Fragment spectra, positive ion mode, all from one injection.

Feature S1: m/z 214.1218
214.1218 / 61 (precursor)
212.1085 / 18
204.9208 / 11
200.1053 / 22 (C13H14NO+ (CH2 lost))
199.8758 / 11
199.0983 / 25
198.0923 / 10 (C13H12NO+ (CH4 lost))
196.0749 / 12
171.1060 / 11
165.9017 / 11
164.8664 / 10
150.1322 / 11
130.0595 / 10
121.0872 / 63
120.0829 / 17
109.0529 / 100
108.0426 / 11
106.0666 / 25
C14H16NO+; most likely C14H15NO as [M+H]+. No structure assigned. (p = 0.81). Retention 7.3 min.

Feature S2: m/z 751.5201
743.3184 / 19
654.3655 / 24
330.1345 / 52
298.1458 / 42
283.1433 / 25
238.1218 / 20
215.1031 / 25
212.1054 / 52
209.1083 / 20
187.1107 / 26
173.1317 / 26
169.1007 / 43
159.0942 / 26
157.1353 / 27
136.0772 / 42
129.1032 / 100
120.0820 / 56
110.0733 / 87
By mass alone: 169.1007 C13H13+, 129.1032 C6H13N2O+. Retention 7.0 min.

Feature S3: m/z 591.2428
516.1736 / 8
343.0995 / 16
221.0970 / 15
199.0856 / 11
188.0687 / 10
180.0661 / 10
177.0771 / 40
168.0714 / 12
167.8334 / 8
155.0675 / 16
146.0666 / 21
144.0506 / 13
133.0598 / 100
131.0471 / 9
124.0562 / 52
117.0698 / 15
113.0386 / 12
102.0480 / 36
By mass alone: 117.0698 C9H9+, 113.0386 C9H5+. Retention 6.5 min.

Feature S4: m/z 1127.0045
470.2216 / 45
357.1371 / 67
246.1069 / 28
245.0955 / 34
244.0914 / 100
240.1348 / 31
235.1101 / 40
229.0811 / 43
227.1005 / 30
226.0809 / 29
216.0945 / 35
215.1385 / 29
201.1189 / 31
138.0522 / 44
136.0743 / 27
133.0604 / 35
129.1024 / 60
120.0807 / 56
By mass alone: 120.0807 C8H10N+. Possible markers: 120.0807 (phenylalanine immonium). Retention 7.0 min.

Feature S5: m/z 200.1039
200.1042 / 66 (precursor)
198.0881 / 3
186.0840 / 4
185.0815 / 8
182.0933 / 3
170.0958 / 3
168.0782 / 4
168.0550 / 7
167.0714 / 4
155.0898 / 3
153.0694 / 4
129.0580 / 2
110.0539 / 10
109.0510 / 100
108.0715 / 3
108.0426 / 24
107.0717 / 17
106.0636 / 18 (C7H8N+ (CH6N2O3 lost))
Best ion formula, uncertain: C8H14N3O3+. A better scan would help confirm this. (p = 0.73). Retention 6.7 min.

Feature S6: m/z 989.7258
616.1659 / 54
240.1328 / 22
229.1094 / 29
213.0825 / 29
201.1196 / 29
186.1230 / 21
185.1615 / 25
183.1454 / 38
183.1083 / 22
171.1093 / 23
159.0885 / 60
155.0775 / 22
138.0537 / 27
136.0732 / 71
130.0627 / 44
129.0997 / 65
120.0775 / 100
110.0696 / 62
Not annotated. Retention 7.3 min.

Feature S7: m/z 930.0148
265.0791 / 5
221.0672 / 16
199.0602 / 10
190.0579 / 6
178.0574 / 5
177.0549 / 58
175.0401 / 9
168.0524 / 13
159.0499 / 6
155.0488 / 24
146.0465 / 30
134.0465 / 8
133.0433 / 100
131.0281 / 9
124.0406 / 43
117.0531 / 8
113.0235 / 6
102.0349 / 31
By mass alone: 117.0531 C5H9O3+, 113.0235 C5H5O3+. Retention 6.4 min.

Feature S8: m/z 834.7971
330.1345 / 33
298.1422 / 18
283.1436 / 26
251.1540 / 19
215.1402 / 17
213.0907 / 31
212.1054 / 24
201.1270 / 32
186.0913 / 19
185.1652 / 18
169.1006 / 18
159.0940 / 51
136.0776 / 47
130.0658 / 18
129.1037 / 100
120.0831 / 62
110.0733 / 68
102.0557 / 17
By mass alone: 169.1006 C13H13+, 130.0658 C9H8N+, 102.0557 C4H8NO2+. Possible markers: 130.0658 (indole methylene). Retention 7.1 min.

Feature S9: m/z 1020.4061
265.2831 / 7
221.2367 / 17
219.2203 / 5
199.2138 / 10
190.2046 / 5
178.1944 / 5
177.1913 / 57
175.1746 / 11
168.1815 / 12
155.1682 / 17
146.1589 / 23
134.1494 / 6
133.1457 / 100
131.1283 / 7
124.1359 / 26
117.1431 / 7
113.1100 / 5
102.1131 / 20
By mass alone: 133.1457 C5H17N4+, 131.1283 C5H15N4+. Retention 6.2 min.

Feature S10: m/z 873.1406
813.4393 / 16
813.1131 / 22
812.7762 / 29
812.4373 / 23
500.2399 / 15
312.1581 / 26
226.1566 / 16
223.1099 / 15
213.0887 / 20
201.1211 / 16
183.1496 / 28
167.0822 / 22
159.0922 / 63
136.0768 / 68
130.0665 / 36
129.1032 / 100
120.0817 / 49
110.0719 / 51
By mass alone: 129.1032 C6H13N2O+, 120.0817 C8H10N+. Possible markers: 120.0817 (phenylalanine immonium). Retention 6.6 min.

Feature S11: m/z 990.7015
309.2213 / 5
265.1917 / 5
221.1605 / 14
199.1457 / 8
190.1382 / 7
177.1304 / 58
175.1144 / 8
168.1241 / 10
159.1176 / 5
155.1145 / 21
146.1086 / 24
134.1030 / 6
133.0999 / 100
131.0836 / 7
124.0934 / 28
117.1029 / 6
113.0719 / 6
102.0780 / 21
By mass alone: 117.1029 C5H13N2O+, 113.0719 C5H9N2O+. Retention 6.2 min.

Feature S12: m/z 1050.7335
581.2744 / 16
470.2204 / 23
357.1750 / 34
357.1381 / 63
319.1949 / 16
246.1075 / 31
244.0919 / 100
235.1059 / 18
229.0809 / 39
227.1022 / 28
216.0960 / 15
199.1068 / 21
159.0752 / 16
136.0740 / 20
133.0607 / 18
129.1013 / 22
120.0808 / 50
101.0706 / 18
By mass alone: 120.0808 C8H10N+, 101.0706 C4H9N2O+. Possible markers: 120.0808 (phenylalanine immonium). Retention 7.0 min.

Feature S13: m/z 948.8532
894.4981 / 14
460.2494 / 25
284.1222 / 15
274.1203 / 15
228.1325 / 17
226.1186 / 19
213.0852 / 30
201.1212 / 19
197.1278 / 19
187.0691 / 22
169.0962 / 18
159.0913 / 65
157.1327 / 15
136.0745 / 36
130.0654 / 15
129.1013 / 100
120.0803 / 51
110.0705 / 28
By mass alone: 130.0654 C9H8N+, 120.0803 C8H10N+. Possible markers: 120.0803 (phenylalanine immonium). Retention 7.0 min.

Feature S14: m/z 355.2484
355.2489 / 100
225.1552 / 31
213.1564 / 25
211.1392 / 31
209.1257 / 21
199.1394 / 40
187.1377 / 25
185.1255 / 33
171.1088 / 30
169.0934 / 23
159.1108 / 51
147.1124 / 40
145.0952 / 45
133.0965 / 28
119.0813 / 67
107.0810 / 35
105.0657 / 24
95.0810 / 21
Unknown. Retention 6.9 min.

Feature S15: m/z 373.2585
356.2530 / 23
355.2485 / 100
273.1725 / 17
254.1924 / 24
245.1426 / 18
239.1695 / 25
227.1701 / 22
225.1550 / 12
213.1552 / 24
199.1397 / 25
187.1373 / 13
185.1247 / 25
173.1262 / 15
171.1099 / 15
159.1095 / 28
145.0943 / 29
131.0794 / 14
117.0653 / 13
Losses from the precursor: H2O to 355.2485. Retention 6.9 min.

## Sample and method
Organism: Homo sapiens
Mass spectrometer: maXis
Material: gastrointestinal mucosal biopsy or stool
Method: aqueous extract, maXis
Title: Human dataset
Repository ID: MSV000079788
